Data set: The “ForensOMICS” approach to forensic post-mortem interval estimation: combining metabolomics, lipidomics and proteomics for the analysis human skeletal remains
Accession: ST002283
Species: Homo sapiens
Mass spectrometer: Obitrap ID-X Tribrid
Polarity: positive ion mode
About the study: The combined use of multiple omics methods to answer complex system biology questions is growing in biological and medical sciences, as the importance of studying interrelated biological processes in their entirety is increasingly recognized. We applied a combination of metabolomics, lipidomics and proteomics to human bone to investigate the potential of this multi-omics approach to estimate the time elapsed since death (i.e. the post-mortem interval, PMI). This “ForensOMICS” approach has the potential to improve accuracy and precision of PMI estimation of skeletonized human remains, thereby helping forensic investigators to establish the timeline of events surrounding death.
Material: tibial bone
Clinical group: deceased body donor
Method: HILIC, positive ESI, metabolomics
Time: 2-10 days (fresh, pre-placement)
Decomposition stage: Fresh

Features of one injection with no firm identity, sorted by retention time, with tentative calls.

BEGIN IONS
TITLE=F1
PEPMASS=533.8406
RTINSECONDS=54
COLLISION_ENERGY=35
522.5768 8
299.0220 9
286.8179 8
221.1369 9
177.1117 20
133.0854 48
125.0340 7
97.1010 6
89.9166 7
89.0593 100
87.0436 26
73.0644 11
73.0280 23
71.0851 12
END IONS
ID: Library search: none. Formula: undetermined. The spectrum may be mixed.

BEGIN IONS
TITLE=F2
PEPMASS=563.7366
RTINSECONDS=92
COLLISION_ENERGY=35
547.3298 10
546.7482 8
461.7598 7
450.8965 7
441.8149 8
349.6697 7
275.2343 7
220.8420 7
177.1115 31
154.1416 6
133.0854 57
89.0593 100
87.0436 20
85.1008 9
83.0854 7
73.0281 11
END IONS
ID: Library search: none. Formula: undetermined. The spectrum may be mixed.

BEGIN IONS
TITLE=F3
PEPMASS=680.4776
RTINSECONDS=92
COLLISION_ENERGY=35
663.4523 65 C42H64O4P+
640.5803 11
607.3898 40 C38H56O4P+
551.3269 41 C34H48O4P+
525.5488 11
495.2644 100 C30H40O4P+
494.5872 10
439.2019 38 C26H32O4P+
383.1407 29
328.1752 12
271.2284 9
257.7626 8
221.1377 14
212.8269 9
155.8489 8
133.0856 19
90.8983 8
89.0593 17
87.0439 17
END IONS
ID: [M+NH4]+ of C42H63O4P; best candidate, uncertain: Tris(2,4-di-tert-butylphenyl)phosphate, CC(C)(C)c1ccc(OP(=O)(Oc2ccc(C(C)(C)C)cc2C(C)(C)C)Oc2ccc(C(C)(C)C)cc2C(C)(C)C)c(C(C)(C)C)c1.
Possible structures for C42H63O4P [M+NH4]+ (probability): Tris(2,4-di-tert-butylphenyl)phosphate, CC(C)(C)c1ccc(OP(=O)(Oc2ccc(C(C)(C)C)cc2C(C)(C)C)Oc2ccc(C(C)(C)C)cc2C(C)(C)C)c(C(C)(C)C)c1 (0.67) | tris(3,5-ditert-butylphenyl) phosphate, CC(C)(C)c1cc(OP(=O)(Oc2cc(C(C)(C)C)cc(C(C)(C)C)c2)Oc2cc(C(C)(C)C)cc(C(C)(C)C)c2)cc(C(C)(C)C)c1 (0.04) | not listed (0.29)

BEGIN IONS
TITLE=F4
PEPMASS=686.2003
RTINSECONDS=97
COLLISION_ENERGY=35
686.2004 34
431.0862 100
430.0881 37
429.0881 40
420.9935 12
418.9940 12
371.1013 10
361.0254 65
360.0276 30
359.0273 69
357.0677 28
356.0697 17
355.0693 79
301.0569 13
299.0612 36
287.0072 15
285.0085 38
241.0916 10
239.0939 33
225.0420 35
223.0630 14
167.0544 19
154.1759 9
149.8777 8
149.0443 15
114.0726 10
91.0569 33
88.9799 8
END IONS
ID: Likely siloxane background ion. The spectrum may be mixed.

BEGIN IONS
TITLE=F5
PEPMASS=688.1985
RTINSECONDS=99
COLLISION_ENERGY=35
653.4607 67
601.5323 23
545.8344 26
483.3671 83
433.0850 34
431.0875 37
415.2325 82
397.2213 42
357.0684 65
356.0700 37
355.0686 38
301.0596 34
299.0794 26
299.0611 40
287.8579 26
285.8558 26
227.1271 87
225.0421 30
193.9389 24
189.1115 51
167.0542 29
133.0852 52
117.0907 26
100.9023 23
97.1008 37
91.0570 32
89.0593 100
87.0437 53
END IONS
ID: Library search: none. Formula: undetermined.

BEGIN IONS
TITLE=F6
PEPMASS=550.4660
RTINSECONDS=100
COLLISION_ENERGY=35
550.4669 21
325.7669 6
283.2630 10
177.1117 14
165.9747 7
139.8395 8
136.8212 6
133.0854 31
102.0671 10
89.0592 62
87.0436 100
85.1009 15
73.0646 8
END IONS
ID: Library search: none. Tentative formulas, best first: C30H64NO7+ (score 0.89, explains 73%). If right, neutral C30H60O7, [M+NH4]+. If C30H64NO7+: fragments: 87.0436 C4H7O2+, 85.1009 C6H13+, 73.0646 C4H9O+. The spectrum may be mixed.

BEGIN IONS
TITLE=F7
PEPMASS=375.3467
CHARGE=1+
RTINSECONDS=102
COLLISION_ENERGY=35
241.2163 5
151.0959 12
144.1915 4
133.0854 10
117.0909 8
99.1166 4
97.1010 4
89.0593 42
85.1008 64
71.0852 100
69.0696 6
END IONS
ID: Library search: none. Tentative formulas, best first: C22H47O4+ (score 0.79, explains 91%). If right, neutral C22H46O4, [M+H]+. If C22H47O4+: fragment formulas: 151.0959 C6H15O4+, 117.0909 C6H13O2+, 99.1166 C7H15+, 97.1010 C7H13+, 85.1008 C6H13+, 71.0852 C5H11+, 69.0696 C5H9+.

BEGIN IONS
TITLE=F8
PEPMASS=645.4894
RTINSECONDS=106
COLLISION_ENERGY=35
645.4890 100 precursor
499.4084 1
456.6668 1
390.3534 1
374.3881 1
256.9222 1
227.1274 1 C12H19O4+
221.1371 1
183.9471 1
177.1115 1
156.9616 1
133.0853 4
117.0905 1 C6H13O2+
109.1011 1 C8H13+
107.0847 1 C8H11+
97.1006 1 C7H13+
95.0852 1 C7H11+
92.1254 1
91.1144 1
89.0592 8
88.0470 1
87.0436 7 C4H7O2+
END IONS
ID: [M+Na]+ of C34H70O9; a weak lead is CCCCCCCCCCCCCCCCCCOCCOCCOCCOCCOCCOCCOCCOCCO or something close to it. Class: Organooxygen compounds. This ion alone may not settle the call. The spectrum may be mixed.

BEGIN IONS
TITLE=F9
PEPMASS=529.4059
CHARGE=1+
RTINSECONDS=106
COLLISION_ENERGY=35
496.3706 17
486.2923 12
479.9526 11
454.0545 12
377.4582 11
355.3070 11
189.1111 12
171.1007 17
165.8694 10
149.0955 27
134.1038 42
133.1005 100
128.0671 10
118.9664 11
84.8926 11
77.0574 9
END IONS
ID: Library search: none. Formula: undetermined.

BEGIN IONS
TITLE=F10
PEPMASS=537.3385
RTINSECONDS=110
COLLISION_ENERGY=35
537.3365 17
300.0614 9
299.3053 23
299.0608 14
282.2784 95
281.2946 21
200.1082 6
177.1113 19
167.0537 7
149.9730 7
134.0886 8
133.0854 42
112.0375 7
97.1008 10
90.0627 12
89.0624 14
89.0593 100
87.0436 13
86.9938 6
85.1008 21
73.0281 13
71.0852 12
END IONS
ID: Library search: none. Formula: undetermined.

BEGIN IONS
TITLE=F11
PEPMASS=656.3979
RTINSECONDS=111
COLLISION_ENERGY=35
639.5023 59
415.2529 13 C18H39O10+
357.3356 15 C22H45O3+
327.2002 4
313.3090 17 C20H41O2+
295.2257 20 C18H31O3+
283.1735 4
277.2152 36 C18H29O2+
269.2831 5 C18H37O+
221.1374 6 C10H21O5+
189.1113 11 C9H17O4+
179.1424 6 C12H19O+
177.1113 27 C8H17O4+
161.1318 6 C12H17+
151.1109 5 C10H15O+
133.0853 62 C6H13O3+
125.0955 8 C8H13O+
121.0642 4 C8H9O+
117.0904 8 C6H13O2+
111.1163 4 C8H15+
105.0693 5 C8H9+
99.0798 5 C6H11O+
97.1007 13 C7H13+
89.0592 100 C4H9O2+
87.0436 6 C4H7O2+
85.1007 19 C6H13+
83.0851 8 C6H11+
81.0694 4
END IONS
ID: Likely formula C34H54O11 ([M+NH4]+, ion C34H58NO11+). A better scan would help confirm this.

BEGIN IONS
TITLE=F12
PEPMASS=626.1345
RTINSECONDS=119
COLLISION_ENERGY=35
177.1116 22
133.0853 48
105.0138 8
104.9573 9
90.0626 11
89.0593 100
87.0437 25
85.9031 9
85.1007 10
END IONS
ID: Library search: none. Tentative formulas, best first: C26H28NO17+ (score 0.62, explains 71%). If C26H28NO17+: fragments: 177.1116 C8H17O4+, 133.0853 C6H13O3+, 89.0593 C4H9O2+, 87.0437 C4H7O2+, 85.1007 C6H13+.

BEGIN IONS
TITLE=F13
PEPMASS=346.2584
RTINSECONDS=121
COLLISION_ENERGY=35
304.2292 75
297.9376 25
293.2100 94 C18H29O3+
275.1994 100 C18H27O2+
271.6965 24
220.1963 29
139.1116 25 C9H15O+
133.1006 45 C10H13+
129.1015 30
121.1006 34 C9H13+
117.0728 29
109.1007 34 C8H13+
107.0851 40 C8H11+
104.0673 26
97.1006 31 C7H13+
97.0645 30 C6H9O+
95.0850 83 C7H11+
93.0694 73 C7H9+
93.0362 77
91.0538 41 C7H7+
83.0486 46 C5H7O+
81.0695 67 C6H9+
79.0539 49 C6H7+
75.0258 41
69.0694 40 C5H9+
67.0538 75 C5H7+
END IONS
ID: Ion formula probably C18H36NO5+.

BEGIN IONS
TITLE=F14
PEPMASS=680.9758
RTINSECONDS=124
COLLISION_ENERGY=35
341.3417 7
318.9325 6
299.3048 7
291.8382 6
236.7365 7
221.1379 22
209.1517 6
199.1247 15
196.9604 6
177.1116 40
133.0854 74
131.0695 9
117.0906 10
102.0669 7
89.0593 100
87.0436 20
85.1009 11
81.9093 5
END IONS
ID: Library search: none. Formula: undetermined.

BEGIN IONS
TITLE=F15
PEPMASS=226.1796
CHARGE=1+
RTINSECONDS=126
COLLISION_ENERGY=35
181.1773 99
164.1509 34
163.1480 25 C12H19+
122.1043 23
121.1006 25 C9H13+
111.0802 23 C7H11O+
107.0847 22 C8H11+
100.1116 20 C6H14N+
100.0753 29 C5H10NO+
98.1041 20
97.1005 28 C7H13+
97.0642 23 C6H9O+
96.0885 38
95.0851 65 C7H11+
93.0694 36 C7H9+
83.0851 66 C6H11+
83.0487 21 C5H7O+
82.0728 22
81.0695 57 C6H9+
79.0538 28 C6H7+
72.0805 30 C4H10N+
70.0730 25
69.0695 63 C5H9+
67.0538 48 C5H7+
57.0696 33 C4H9+
56.0573 23
55.0554 26
55.0539 100 C4H7+
END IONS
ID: Ion formula probably C13H24NO2+.

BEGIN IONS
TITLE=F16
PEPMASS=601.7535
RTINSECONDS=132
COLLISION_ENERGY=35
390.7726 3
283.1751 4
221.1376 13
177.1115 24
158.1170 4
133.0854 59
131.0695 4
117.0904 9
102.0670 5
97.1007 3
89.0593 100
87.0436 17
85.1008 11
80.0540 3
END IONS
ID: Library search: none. Formula: undetermined. The spectrum may be mixed.

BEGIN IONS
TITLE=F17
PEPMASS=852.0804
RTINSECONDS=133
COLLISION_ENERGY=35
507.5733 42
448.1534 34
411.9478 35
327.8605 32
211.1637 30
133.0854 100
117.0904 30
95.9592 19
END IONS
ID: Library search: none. Formula: undetermined. The spectrum may be mixed.

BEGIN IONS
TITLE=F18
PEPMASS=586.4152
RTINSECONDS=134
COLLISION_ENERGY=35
577.6392 31
576.7906 31
315.3758 30
155.0981 30
133.0855 56 C6H13O3+
114.1313 32
89.0593 100 C4H9O2+
87.0436 44 C4H7O2+
END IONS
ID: Ion formula probably C28H60NO11+. The call may need more than this one scan.
Possible structures for C28H56O11 [M+NH4]+ (probability): CCCCCCCCCC(=O)OCCOCCOCCOCCOCCOCCOCCOCCOCCO (0.39) | not listed (0.61)

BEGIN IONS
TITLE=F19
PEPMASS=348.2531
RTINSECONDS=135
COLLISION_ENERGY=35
277.2152 5 C18H29O2+
219.1737 100 C15H23O+
203.1424 12 C14H19O+
173.1166 10 C9H17O3+
155.1060 10 C9H15O2+
130.0857 18 C6H12NO2+
109.1006 7 C8H13+
70.0647 4 C4H8N+
67.0539 7 C5H7+
END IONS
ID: Ion formula probably C21H34NO3+. The spectrum may be mixed.
